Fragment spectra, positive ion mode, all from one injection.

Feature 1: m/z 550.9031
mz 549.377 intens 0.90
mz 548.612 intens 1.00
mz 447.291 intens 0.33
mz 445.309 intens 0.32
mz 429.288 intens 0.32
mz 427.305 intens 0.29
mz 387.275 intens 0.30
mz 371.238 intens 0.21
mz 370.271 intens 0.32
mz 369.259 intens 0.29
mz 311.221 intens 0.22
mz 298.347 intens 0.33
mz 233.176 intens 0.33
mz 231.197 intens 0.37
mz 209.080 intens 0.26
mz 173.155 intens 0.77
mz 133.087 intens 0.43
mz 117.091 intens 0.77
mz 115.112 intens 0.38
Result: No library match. Formula: undetermined. Low-mass fragments fit 115.112 C7H15O+. Observed at 489 s.

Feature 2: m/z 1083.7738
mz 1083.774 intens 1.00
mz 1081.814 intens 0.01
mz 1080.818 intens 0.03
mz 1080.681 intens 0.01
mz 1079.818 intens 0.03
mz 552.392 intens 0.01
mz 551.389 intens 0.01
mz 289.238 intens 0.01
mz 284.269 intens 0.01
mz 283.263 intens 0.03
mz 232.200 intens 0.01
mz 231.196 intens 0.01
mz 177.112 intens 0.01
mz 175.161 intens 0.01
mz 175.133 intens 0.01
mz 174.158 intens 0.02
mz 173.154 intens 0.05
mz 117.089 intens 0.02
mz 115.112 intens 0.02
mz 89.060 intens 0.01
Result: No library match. Formula: undetermined. Low-mass fragments fit 115.112 C7H15O+, 89.060 C4H9O2+. Observed at 491 s.

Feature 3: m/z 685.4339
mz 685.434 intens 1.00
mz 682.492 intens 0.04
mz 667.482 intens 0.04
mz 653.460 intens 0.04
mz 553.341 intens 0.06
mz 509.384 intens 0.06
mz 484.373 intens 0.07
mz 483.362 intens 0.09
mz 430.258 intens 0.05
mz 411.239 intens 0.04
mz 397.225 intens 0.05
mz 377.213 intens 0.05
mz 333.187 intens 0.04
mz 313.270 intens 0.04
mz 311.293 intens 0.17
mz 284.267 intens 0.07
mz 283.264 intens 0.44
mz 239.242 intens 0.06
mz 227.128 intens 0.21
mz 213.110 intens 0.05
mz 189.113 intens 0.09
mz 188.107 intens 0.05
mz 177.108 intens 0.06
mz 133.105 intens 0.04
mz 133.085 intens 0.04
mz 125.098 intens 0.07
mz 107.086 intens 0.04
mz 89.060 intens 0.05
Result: Ion formula C42H63NaO4P+; adduct and structure open. This ion alone may not settle the call. Observed at 495 s.

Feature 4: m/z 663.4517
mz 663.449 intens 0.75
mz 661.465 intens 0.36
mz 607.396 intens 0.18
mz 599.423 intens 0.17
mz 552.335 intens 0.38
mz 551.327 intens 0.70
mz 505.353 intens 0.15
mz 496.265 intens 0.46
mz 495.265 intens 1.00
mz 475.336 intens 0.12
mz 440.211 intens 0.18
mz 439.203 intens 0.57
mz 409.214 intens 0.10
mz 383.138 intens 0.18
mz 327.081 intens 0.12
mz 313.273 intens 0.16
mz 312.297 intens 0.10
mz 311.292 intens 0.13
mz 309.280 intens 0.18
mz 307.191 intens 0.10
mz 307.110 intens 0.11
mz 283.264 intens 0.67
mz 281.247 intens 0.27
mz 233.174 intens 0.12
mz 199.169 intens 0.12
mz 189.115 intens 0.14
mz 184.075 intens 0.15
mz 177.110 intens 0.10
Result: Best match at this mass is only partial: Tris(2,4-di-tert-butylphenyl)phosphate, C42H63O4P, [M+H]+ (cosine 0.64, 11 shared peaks). Formula: undetermined. Observed at 496 s.

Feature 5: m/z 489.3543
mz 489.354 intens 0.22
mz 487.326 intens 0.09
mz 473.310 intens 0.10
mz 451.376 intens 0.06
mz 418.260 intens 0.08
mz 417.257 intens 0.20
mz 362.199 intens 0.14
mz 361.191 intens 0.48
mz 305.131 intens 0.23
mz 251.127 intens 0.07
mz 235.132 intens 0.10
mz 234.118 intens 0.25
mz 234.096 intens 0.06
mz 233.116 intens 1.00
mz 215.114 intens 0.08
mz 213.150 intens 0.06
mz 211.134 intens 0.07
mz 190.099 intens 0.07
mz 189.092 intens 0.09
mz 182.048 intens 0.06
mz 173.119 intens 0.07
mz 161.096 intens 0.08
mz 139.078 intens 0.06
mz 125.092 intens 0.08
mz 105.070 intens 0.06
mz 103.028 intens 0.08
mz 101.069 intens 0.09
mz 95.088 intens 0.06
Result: Tentative composition C28H50NaO5+. Observed at 497 s.

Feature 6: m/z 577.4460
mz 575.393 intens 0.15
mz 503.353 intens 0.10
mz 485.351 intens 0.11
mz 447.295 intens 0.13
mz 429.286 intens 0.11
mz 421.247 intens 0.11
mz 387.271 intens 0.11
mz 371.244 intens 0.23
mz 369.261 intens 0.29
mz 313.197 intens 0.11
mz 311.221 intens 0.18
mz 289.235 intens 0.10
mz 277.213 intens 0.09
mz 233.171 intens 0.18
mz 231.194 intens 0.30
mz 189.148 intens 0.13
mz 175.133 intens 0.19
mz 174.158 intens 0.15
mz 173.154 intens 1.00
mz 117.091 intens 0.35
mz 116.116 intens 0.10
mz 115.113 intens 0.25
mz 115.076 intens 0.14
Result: Tentative composition C35H61O6+. A better scan would help confirm this. Observed at 499 s.

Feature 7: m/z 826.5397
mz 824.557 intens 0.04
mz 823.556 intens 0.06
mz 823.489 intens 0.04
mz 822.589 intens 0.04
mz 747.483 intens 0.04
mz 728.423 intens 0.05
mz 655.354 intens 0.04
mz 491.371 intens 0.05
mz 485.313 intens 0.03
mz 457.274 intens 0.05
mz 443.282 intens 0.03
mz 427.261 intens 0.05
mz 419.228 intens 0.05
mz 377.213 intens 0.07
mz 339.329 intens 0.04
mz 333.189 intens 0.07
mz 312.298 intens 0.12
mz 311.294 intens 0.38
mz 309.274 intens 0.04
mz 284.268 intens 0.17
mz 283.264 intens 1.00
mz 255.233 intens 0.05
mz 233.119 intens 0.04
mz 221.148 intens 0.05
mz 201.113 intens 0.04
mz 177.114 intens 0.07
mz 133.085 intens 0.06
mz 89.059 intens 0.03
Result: Tentatively the lipid PI 32:1 (C41H77O13P, [M+NH4]+). A better scan would help confirm this. Observed at 500 s.

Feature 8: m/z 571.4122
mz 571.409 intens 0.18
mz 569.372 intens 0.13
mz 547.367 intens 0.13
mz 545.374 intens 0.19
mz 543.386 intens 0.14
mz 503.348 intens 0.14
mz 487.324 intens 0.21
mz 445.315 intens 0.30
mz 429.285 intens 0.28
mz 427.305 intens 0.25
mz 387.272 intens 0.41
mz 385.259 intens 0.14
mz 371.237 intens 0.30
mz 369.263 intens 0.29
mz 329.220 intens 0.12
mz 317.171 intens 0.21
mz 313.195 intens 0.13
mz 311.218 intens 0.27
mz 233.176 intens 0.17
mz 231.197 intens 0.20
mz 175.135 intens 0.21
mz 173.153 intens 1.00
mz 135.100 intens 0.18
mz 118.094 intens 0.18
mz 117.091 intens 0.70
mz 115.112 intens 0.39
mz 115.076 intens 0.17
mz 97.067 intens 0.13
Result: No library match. Formula: undetermined. Mass differences fit C5H8 to 503.348. Low-mass fragments fit 117.091 C6H13O2+, 115.076 C6H11O2+. Observed at 501 s.

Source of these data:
Sample origin: Homo sapiens
Instrument: maXis
Preparation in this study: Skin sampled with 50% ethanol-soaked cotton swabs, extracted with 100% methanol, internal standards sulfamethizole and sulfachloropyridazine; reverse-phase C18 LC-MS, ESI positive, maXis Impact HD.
Side: Left
Time: clinic visit
Material: hand skin swab
Clinical group: transplant recipients, chronic illness
Treatment: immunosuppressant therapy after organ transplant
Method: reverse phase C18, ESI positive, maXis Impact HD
Extract: methanol 100%
Study: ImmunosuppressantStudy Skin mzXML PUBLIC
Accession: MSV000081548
